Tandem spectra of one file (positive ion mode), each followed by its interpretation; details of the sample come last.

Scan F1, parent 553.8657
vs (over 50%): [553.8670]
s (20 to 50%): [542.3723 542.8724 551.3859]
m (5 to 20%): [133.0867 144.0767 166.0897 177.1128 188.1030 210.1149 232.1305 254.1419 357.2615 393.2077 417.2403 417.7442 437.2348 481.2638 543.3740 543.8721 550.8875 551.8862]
Low-mass fragments fit 133.0867 C6H13O3+. Possible markers: 133.0867 (polyethylene glycol unit). No formula scored well. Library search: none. tR 8.7 min.

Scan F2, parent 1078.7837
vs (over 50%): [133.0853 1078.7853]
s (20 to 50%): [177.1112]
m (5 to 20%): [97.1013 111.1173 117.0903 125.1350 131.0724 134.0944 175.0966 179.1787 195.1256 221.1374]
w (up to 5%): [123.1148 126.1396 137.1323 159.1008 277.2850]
Low-mass fragments fit 137.1323 C10H17+, 111.1173 C8H15+, 97.1013 C7H13+. No formula scored well. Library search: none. tR 8.7 min.

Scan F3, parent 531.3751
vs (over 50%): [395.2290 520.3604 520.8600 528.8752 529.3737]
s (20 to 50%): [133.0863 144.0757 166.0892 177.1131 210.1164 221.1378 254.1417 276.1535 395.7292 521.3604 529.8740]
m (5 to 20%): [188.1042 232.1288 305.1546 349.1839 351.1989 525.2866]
Low-mass fragments fit 144.0757 C5H10N3O2+, 133.0863 C6H13O3+. Possible markers: 133.0863 (polyethylene glycol unit). No formula scored well. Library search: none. tR 8.7 min.

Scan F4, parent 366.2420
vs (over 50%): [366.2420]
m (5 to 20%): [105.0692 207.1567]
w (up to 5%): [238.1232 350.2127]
Tentative composition C24H32NO2+. Confidence 0.79. tR 8.7 min.
Fragment ions: 366.2420 C24H32NO2+ (precursor) | 350.2127 C23H28NO2+ | 238.1232 C16H16NO+ | 105.0692 C8H9+

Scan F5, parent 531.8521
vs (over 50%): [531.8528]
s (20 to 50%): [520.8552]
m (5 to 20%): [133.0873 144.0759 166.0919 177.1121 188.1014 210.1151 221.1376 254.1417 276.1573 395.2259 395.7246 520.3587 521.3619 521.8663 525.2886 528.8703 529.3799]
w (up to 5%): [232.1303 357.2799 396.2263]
Low-mass fragments fit 144.0759 C5H10N3O2+. No formula scored well. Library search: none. tR 8.8 min.

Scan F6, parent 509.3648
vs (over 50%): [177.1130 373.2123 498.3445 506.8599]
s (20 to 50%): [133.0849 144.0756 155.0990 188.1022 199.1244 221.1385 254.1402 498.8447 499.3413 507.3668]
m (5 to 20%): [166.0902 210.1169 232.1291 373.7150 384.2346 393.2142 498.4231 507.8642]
Low-mass fragments fit 144.0756 C5H10N3O2+. No formula scored well. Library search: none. tR 8.8 min.

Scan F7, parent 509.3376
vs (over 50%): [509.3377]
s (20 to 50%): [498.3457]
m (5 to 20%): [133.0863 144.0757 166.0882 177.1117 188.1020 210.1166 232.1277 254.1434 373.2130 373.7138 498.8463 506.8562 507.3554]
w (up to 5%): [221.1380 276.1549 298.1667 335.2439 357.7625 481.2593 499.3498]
Low-mass fragments fit 144.0757 C5H10N3O2+, 133.0863 C6H13O3+. Possible markers: 133.0863 (polyethylene glycol unit). No formula scored well. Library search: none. tR 8.8 min.

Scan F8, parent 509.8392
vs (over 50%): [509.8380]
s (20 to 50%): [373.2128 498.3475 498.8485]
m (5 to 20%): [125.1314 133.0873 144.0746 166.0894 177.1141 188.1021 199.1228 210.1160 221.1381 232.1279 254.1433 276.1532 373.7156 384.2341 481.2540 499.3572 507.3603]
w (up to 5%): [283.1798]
Low-mass fragments fit 125.1314 C9H17+. No formula scored well. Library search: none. tR 8.8 min.

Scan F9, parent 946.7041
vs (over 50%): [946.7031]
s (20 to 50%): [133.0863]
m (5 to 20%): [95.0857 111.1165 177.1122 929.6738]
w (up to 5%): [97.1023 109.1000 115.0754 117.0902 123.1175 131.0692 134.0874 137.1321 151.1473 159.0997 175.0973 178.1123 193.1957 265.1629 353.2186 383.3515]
Neutral losses: NH3 to 929.6738. Low-mass fragments fit 137.1321 C10H17+, 133.0863 C6H13O3+, 111.1165 C8H15+, 95.0857 C7H11+. Possible markers: 133.0863 (polyethylene glycol unit). No formula scored well. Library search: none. tR 8.9 min.

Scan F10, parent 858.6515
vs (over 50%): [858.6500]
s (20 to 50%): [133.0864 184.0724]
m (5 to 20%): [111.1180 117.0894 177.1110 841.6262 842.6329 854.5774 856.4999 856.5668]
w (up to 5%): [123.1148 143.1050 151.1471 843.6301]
Neutral losses: NH3 to 841.6262. Low-mass fragments fit 133.0864 C6H13O3+. Possible markers: 133.0864 (polyethylene glycol unit). No formula scored well. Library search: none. tR 8.9 min.

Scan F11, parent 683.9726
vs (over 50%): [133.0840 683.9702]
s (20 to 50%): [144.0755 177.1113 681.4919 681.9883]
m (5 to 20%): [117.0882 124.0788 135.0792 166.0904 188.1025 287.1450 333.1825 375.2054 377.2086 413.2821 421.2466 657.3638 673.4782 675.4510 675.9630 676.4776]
No formula scored well. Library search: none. tR 9.3 min.

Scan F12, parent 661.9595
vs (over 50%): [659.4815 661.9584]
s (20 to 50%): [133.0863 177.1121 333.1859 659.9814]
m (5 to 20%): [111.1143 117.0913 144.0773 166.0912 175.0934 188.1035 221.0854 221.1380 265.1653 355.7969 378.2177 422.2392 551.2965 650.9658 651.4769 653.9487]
Low-mass fragments fit 133.0863 C6H13O3+, 117.0913 C6H13O2+. Possible markers: 133.0863 (polyethylene glycol unit). No formula scored well. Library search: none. tR 9.4 min.

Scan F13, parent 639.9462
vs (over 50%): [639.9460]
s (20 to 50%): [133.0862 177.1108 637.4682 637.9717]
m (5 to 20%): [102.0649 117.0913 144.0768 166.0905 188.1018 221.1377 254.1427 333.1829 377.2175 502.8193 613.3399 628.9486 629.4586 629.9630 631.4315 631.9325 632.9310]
Low-mass fragments fit 117.0913 C6H13O2+. No formula scored well. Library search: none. tR 9.4 min.

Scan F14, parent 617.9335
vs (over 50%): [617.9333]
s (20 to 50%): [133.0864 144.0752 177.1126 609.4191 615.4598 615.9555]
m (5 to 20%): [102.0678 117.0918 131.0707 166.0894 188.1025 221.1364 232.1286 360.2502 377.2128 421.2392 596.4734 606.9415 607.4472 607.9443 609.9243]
Low-mass fragments fit 133.0864 C6H13O3+, 131.0707 C6H11O3+, 117.0918 C6H13O2+. Possible markers: 133.0864 (polyethylene glycol unit). No formula scored well. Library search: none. tR 9.5 min.

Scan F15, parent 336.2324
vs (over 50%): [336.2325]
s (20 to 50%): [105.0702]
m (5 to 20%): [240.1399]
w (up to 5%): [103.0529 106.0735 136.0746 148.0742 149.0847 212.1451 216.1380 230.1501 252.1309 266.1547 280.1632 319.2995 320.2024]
Tentative composition C23H30NO+. This scan alone may not settle the call. Confidence 0.82. tR 9.5 min.
Fragment ions: 336.2325 C23H30NO+ (precursor) | 320.2024 C22H26NO+ | 266.1547 C18H20NO+ | 216.1380 C14H18NO+ | 136.0746 C8H10NO+ | 105.0702 C8H9+

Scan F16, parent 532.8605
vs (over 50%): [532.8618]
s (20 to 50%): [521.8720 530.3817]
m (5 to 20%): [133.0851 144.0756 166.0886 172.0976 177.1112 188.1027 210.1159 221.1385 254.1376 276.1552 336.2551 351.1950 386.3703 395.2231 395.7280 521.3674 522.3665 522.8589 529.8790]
Low-mass fragments fit 172.0976 C8H14NO3+, 144.0756 C5H10N3O2+. No formula scored well. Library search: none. tR 9.6 min.

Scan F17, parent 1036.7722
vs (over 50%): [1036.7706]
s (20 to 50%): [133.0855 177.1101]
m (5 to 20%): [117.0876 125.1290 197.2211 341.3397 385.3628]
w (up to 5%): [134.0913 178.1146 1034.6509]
Tentative composition C52H110NO18+. This scan alone may not settle the call. tR 9.6 min.

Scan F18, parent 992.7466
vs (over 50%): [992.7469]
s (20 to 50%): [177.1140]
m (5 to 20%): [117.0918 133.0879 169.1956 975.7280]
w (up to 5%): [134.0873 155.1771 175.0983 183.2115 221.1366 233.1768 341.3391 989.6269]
Tentative composition C50H106NO17+. This scan alone may not settle the call. Confidence 0.85. tR 9.7 min.
Fragment ions: 992.7469 C50H106NO17+ (precursor) | 341.3391 C22H45O2+ | 233.1768 C15H23NO+• | 183.2115 C13H27+ | 175.0983 C11H13NO+• | 169.1956 C12H25+ | 117.0918 C6H13O2+

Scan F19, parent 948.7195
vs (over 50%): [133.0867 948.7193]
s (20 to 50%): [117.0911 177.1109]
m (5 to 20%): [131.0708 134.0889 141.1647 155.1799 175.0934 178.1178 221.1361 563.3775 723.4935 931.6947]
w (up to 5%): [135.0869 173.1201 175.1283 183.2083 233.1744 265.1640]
Tentatively CCCCCCCCCCCCCCCCCCOCCOCCOCCOCCOCCOCCOCCOCCOCCOCCOCCOCCOCCOCCOCCO or a related isomer (C48H98O16, [M+NH4]+). Likely class: Organooxygen compounds. Confidence 0.56. tR 9.8 min.
Fragment ions: 948.7193 C48H102NO16+ (precursor) | 931.6947 C48H99O16+ | 265.1640 C12H25O6+ | 233.1744 C12H25O4+ | 155.1799 C11H23+ | 141.1647 C10H21+ | 133.0867 C6H13O3+ | 131.0708 C6H11O3+ | 117.0911 C6H13O2+
Candidates for C48H98O16 [M+NH4]+, with the chance of each: CCCCCCCCCCCCCCCCCCOCCOCCOCCOCCOCCOCCOCCOCCOCCOCCOCCOCCOCCOCCOCCO, p=56% | not listed, p=44%

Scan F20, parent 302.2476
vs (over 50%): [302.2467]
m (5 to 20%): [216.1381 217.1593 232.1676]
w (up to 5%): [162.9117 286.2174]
C20H32NO+; most likely C20H31NO as [M+H]+. No structure assigned. Confidence 0.83. tR 10.1 min.
Fragment ions: 302.2467 C20H32NO+ (precursor) | 286.2174 C19H28NO+ | 217.1593 C15H21O+ | 216.1381 C14H18NO+
Candidates for C20H31NO [M+H]+, with the chance of each: 2-(2,6-dimethylcyclohexyl)-6-(pentan-3-yliminomethyl)phenol, CCC(CC)N=Cc1cccc(C2C(C)CCCC2C)c1O, p=8% | (4-octylphenyl)-piperidin-1-ylmethanone, CCCCCCCCc1ccc(C(=O)N2CCCCC2)cc1 (in silico), p=4% | not listed, p=88%

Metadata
Sample origin: Cyanobacteria
Mass spectrometer: maXis
Project: Cyanobacteria Plate 32 33 34
Tags: cyanobacterial extracts
